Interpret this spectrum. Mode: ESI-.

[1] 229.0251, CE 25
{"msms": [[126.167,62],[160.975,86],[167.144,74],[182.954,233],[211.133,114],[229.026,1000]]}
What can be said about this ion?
Likely inorganic or metal-containing ion. A better scan would help confirm this. Estimated probability 0.78. The spectrum may be mixed. Retention time: 1301 s.

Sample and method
Organism or sample type: Mus musculus
Acquired on: Thermo Q Exactive Plus Orbitrap
Time: 3 h NAC
Treatment: 24 h fasting then N-acetylcysteine
Genotype: wild type
Material: liver
Method: negative mode, reversed phase C18
Run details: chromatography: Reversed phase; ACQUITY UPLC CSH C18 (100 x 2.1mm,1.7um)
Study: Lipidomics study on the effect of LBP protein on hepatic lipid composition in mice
